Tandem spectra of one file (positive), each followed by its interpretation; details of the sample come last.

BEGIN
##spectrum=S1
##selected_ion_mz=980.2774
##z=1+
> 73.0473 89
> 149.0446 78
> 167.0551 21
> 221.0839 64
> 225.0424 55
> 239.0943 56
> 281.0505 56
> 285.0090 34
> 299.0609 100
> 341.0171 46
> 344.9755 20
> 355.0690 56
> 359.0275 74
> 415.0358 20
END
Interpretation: By mass alone: 149.0446 C5H9O5+. Formula: undetermined. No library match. RT 16.5 min. Collision energy 30.

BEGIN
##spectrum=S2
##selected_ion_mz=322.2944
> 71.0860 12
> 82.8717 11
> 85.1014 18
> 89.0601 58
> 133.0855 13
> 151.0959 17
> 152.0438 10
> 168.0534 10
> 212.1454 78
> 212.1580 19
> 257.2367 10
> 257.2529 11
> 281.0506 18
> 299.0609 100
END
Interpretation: By mass alone: 89.0601 C4H9O2+, 85.1014 C6H13+, 71.0860 C5H11+. Formula: undetermined. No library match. RT 16.5 min. Collision energy 30.

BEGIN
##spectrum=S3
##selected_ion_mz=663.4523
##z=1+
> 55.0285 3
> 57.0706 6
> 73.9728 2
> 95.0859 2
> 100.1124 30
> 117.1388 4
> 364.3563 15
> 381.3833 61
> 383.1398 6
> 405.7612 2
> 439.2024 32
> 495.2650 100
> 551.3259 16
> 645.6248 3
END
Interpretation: Ion C42H64O4P+, likely [M+H]+ of C42H63O4P; structure open. This scan alone may not settle the call. RT 16.5 min. Collision energy 30.
Candidates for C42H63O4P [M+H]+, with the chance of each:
  Tris(2,4-di-tert-butylphenyl)phosphate, CC(C)(C)c1ccc(OP(=O)(Oc2ccc(C(C)(C)C)cc2C(C)(C)C)Oc2ccc(C(C)(C)C)cc2C(C)(C)C)c(C(C)(C)C)c1 (25%)
  other (75%)
Fragment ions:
  57.0706: C4H9+
  439.2024: C26H32O4P+
  495.2650: C30H40O4P+

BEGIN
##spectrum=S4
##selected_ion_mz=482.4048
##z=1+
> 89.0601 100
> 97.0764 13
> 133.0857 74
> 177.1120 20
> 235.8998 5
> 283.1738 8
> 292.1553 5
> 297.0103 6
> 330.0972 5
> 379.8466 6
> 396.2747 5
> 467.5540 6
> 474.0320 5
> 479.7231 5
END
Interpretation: Ion formula probably C25H56NO7+. This spectrum alone may not be enough to confirm it. RT 16.5 min. Collision energy 30.
Candidates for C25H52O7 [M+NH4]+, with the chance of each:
  CCCCCCCCCCCCCOCCOCCOCCOCCOCCOCCO (18%)
  CCCCCCCCCCCC(C)OCCOCCOCCOCCOCCOCCO (in silico) (4%)
  other (78%)

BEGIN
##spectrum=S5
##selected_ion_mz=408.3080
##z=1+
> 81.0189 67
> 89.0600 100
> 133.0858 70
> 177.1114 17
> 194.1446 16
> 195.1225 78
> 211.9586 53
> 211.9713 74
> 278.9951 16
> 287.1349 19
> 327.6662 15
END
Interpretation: By mass alone: 133.0858 C6H13O3+, 89.0600 C4H9O2+. Formula: undetermined. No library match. The spectrum may be mixed. RT 16.6 min. Collision energy 30.

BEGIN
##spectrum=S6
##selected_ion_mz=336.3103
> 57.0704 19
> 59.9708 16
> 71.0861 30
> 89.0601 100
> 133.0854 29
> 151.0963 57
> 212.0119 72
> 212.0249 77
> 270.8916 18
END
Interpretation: [M+NH4]+ of C18H38O4; a weak lead is Triethylene Glycol Monododecyl Ether, CCCCCCCCCCCCOCCOCCOCCO or something close to it. RT 16.6 min. Collision energy 30.
Candidates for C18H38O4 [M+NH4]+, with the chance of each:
  Triethylene Glycol Monododecyl Ether, CCCCCCCCCCCCOCCOCCOCCO (51%)
  other (49%)
Fragment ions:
  57.0704: C4H9+
  71.0861: C5H11+
  151.0963: C6H15O4+

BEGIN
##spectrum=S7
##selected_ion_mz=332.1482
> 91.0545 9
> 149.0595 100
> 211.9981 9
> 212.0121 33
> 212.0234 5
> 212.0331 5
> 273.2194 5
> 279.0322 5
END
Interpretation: Ion formula probably C18H22NO5+. This scan alone may not settle the call. RT 16.6 min. Collision energy 30.
Fragment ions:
  91.0545: C7H7+
  149.0595: C9H9O2+

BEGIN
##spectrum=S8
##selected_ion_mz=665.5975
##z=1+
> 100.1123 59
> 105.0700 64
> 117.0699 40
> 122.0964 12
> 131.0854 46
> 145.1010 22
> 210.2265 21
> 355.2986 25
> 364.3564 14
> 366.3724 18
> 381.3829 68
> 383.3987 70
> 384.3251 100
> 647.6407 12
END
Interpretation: By mass alone: 145.1010 C11H13+, 131.0854 C10H11+, 122.0964 C8H12N+, 117.0699 C9H9+, 105.0700 C8H9+, 100.1123 C6H14N+. Formula: undetermined. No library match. The spectrum may be mixed. RT 16.6 min. Collision energy 30.

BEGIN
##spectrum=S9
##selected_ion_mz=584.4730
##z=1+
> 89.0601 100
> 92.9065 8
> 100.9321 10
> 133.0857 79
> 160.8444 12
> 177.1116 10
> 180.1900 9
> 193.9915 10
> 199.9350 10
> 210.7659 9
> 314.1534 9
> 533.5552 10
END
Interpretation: [M+NH4]+ of C30H62O9; a weak lead is CCCCCCCCCCCCCCOCCOCCOCCOCCOCCOCCOCCOCCO or something close to it. Likely class: Organooxygen compounds. RT 16.6 min. Collision energy 30.
Candidates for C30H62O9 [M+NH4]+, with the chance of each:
  CCCCCCCCCCCCCCOCCOCCOCCOCCOCCOCCOCCOCCO (34%)
  other (66%)
Fragment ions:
  89.0601: C4H9O2+
  133.0857: C6H13O3+
  177.1116: C8H17O4+

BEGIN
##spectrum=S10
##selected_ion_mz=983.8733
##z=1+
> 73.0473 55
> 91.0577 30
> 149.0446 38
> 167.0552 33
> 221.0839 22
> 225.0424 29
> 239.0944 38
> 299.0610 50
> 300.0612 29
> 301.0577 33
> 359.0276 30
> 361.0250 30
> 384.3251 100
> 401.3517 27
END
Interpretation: By mass alone: 149.0446 C5H9O5+. Formula: undetermined. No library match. The spectrum may be mixed. RT 16.6 min. Collision energy 30.

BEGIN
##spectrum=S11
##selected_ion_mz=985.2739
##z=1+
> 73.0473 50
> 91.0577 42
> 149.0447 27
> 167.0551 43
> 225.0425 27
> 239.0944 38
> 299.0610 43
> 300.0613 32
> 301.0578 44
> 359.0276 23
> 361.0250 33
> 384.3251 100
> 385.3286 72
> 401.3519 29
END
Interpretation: By mass alone: 149.0447 C5H9O5+. Formula: undetermined. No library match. RT 16.6 min. Collision energy 30.

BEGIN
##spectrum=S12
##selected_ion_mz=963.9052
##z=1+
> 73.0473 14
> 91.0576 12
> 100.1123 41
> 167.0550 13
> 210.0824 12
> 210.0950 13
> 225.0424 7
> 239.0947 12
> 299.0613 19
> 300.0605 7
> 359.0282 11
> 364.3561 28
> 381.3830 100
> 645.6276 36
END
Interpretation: Likely siloxane background ion. RT 16.6 min. Collision energy 30.

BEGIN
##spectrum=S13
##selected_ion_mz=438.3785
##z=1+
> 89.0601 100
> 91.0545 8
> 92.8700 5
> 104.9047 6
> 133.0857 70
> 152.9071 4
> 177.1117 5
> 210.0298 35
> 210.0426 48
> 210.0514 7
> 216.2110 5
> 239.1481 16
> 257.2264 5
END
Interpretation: Ion C23H52NO6+, likely [M+NH4]+ of C23H48O6; structure open. This scan alone may not settle the call. RT 16.6 min. Collision energy 30.
Candidates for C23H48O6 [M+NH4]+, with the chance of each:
  2-[2-[2-[2-(2-tridecoxyethoxy)ethoxy]ethoxy]ethoxy]ethanol, CCCCCCCCCCCCCOCCOCCOCCOCCOCCO (10%)
  CCCCCCCCCCCC(C)OCCOCCOCCOCCOCCO (in silico) (6%)
  CCCCCCCC(CCCCC)OCCOCCOCCOCCOCCO (3%)
  other (81%)
Fragment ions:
  91.0545: C7H7+

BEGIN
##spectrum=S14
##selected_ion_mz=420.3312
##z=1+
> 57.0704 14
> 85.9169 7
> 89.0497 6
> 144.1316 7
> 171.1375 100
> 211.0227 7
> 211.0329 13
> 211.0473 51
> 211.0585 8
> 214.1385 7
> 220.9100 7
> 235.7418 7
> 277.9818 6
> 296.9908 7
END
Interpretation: Likely Triethylene glycol bis(2-ethylhexanoate), CCCCC(CC)C(=O)OCCOCCOCCOC(=O)C(CC)CCCC or a close isomer (C22H42O6, [M+NH4]+). RT 16.6 min. Collision energy 30.
Candidates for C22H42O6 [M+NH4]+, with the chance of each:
  Triethylene glycol bis(2-ethylhexanoate), CCCCC(CC)C(=O)OCCOCCOCCOC(=O)C(CC)CCCC (24%)
  2-[2-(2-octanoyloxyethoxy)ethoxy]ethyl octanoate, CCCCCCCC(=O)OCCOCCOCCOC(=O)CCCCCCC (3%)
  CCCC(CCC)C(=O)OCCOCCOCCOC(=O)C(CCC)CCC (in silico) (3%)
  other (70%)
Fragment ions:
  57.0704: C4H9+
  171.1375: C10H19O2+

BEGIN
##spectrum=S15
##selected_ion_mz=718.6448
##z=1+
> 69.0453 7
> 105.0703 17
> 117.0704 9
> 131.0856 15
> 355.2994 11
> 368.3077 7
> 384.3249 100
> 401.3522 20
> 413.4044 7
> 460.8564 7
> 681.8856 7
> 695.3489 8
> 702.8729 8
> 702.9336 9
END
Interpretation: By mass alone: 131.0856 C10H11+, 117.0704 C9H9+, 105.0703 C8H9+, 69.0453 C3H5N2+. Formula candidates: C44H84N3O4+, score 0.16. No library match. RT 16.6 min. Collision energy 30.

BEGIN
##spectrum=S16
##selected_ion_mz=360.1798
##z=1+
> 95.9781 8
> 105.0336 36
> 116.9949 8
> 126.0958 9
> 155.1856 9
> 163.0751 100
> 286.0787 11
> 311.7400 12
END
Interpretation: [M+NH4]+ of C20H22O5; a weak lead is Di(propylene glycol) dibenzoate, CC(COCC(C)OC(=O)c1ccccc1)OC(=O)c1ccccc1 or something close to it. RT 16.6 min. Collision energy 30.
Candidates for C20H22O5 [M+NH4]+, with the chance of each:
  Di(propylene glycol) dibenzoate, CC(COCC(C)OC(=O)c1ccccc1)OC(=O)c1ccccc1 (44%)
  3-(2-benzoyloxypropoxy)propyl benzoate, CC(COCCCOC(=O)c1ccccc1)OC(=O)c1ccccc1 (3%)
  2-(2-benzoyloxypropoxy)propyl benzoate, CC(COC(=O)c1ccccc1)OCC(C)OC(=O)c1ccccc1 (3%)
  other (50%)
Fragment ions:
  105.0336: C7H5O+
  163.0751: C10H11O2+

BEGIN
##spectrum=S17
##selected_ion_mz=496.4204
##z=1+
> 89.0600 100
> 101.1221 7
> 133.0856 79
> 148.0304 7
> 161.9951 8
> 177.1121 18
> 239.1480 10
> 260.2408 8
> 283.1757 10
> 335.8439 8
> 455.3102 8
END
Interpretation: Ion C26H58NO7+, likely [M+NH4]+ of C26H54O7; structure open. RT 16.6 min. Collision energy 30.
Candidates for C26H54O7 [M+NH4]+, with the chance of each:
  3,6,9,12,15,18-Hexaoxadotriacontan-1-ol, CCCCCCCCCCCCCCOCCOCCOCCOCCOCCOCCO (30%)
  CCCCCCCCCCCCC(C)OCCOCCOCCOCCOCCOCCO (in silico) (7%)
  other (63%)
Fragment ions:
  283.1757: C12H27O7+

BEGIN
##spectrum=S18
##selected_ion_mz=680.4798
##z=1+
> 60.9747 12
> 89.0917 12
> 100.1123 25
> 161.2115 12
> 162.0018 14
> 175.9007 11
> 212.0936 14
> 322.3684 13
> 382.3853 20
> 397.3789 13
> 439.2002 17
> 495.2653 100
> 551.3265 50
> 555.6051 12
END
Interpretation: Ion formula probably C42H67NO4P+. This spectrum alone may not be enough to confirm it. RT 16.6 min. Collision energy 30.

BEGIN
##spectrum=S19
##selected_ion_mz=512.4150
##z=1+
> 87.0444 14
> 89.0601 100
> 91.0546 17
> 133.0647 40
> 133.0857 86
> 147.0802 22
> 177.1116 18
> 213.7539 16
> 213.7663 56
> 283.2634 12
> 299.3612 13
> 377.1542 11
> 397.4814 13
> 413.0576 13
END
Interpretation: Ion formula probably C26H58NO8+. This spectrum alone may not be enough to confirm it. RT 16.6 min. Collision energy 30.
Candidates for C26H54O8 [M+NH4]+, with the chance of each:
  Dodecylheptaglycol, CCCCCCCCCCCCOCCOCCOCCOCCOCCOCCOCCO (45%)
  other (55%)
Fragment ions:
  87.0444: C4H7O2+
  89.0601: C4H9O2+
  91.0546: C7H7+
  133.0647: C9H9O+
  133.0857: C6H13O3+
  147.0802: C10H11O+
  177.1116: C8H17O4+

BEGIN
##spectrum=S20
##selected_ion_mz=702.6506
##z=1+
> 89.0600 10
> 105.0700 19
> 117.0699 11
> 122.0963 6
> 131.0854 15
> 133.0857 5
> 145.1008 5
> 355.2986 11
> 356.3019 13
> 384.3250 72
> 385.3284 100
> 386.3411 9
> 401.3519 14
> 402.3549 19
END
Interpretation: By mass alone: 133.0857 C6H13O3+, 131.0854 C10H11+, 122.0963 C8H12N+, 117.0699 C9H9+, 105.0700 C8H9+, 89.0600 C4H9O2+. Formula: undetermined. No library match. The spectrum may be mixed. RT 16.6 min. Collision energy 30.

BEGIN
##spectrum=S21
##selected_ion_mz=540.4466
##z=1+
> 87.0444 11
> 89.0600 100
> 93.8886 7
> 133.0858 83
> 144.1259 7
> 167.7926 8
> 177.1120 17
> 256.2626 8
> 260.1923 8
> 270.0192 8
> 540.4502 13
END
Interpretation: [M+NH4]+ of C28H58O8; a weak lead is CCCCCCCCCCCCCCOCCOCCOCCOCCOCCOCCOCCO or something close to it. RT 16.6 min. Collision energy 30.
Candidates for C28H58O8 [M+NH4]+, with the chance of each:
  CCCCCCCCCCCCCCOCCOCCOCCOCCOCCOCCOCCO (34%)
  other (66%)
Fragment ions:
  87.0444: C4H7O2+
  540.4502: C28H62NO8+ precursor

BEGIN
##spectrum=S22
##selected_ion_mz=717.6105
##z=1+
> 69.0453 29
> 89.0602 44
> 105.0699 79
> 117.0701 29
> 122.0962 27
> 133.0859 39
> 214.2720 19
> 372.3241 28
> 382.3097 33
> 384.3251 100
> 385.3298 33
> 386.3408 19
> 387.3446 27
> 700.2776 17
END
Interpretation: By mass alone: 133.0859 C6H13O3+, 122.0962 C8H12N+, 117.0701 C9H9+, 105.0699 C8H9+, 89.0602 C4H9O2+, 69.0453 C3H5N2+. Formula: undetermined. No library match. The spectrum may be mixed. RT 16.6 min. Collision energy 30.

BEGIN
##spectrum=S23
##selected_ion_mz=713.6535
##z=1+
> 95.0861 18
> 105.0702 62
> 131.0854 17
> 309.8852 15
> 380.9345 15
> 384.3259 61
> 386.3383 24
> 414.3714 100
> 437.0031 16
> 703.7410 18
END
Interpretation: By mass alone: 131.0854 C10H11+, 105.0702 C8H9+, 95.0861 C7H11+. Formula: undetermined. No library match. RT 16.6 min. Collision energy 30.

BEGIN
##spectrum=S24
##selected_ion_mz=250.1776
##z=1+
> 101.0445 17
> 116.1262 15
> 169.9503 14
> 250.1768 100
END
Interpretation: Ion formula C13H25NNaO2+; adduct and structure open. This ion alone may not settle the call. RT 16.6 min. Collision energy 30.

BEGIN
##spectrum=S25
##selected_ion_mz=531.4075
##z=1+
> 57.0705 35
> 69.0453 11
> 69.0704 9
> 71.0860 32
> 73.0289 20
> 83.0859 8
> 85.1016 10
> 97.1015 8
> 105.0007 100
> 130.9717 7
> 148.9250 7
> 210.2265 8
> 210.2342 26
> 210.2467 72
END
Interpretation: By mass alone: 97.1015 C7H13+, 85.1016 C6H13+, 83.0859 C6H11+, 73.0289 C3H5O2+, 71.0860 C5H11+, 69.0704 C5H9+, 69.0453 C3H5N2+. Formula: undetermined. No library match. RT 16.6 min. Collision energy 30.

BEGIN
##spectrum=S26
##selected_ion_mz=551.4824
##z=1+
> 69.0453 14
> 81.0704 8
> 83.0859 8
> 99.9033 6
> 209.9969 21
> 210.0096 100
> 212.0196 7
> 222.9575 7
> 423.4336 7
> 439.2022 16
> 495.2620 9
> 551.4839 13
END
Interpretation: By mass alone: 83.0859 C6H11+, 81.0704 C6H9+, 69.0453 C3H5N2+. Formula: undetermined. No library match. RT 16.6 min. Collision energy 30.

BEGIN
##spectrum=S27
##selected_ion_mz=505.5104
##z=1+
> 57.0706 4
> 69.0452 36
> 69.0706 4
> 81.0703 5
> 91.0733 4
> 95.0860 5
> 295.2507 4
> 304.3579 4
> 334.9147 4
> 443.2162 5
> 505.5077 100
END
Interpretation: By mass alone: 95.0860 C7H11+, 81.0703 C6H9+, 69.0452 C3H5N2+. Formula: undetermined. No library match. RT 16.6 min. Collision energy 30.

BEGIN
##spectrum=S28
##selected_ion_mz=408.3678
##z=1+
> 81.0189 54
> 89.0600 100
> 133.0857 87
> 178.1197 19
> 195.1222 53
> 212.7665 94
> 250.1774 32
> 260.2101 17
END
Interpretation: Ion formula probably C22H50NO5+. This spectrum alone may not be enough to confirm it. RT 16.6 min. Collision energy 30.
Candidates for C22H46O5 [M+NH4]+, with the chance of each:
  2-[2-[2-(2-tetradecoxyethoxy)ethoxy]ethoxy]ethanol, CCCCCCCCCCCCCCOCCOCCOCCOCCO (19%)
  other (81%)
Fragment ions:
  81.0189: CH5O4+
  195.1222: C8H19O5+

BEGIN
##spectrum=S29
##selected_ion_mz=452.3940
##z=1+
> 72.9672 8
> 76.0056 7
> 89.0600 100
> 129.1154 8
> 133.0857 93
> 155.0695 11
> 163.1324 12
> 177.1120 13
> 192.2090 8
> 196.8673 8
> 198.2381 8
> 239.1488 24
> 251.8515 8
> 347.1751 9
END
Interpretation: [M+NH4]+ of C24H50O6; a weak lead is CCCCCCCCCCCCCCOCCOCCOCCOCCOCCO or something close to it. Likely class: Organooxygen compounds. RT 16.7 min. Collision energy 30.
Candidates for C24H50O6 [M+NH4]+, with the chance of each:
  CCCCCCCCCCCCCCOCCOCCOCCOCCOCCO (42%)
  other (58%)
Fragment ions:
  155.0695: C8H11O3+
  163.1324: C8H19O3+
  239.1488: C10H23O6+

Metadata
Instrument: Thermo Q Exactive HF-X Orbitrap
Method: reversed phase C30, polarity switching
Run type: pooled QC
This injection: sec fraction: QC Pool; chromatography: Reversed phase; Thermo Accucore C30 (150 x 2.1 mm, 2.6 µm); material: Blood (plasma); sample source: Plasma VLDL Fraction
Project: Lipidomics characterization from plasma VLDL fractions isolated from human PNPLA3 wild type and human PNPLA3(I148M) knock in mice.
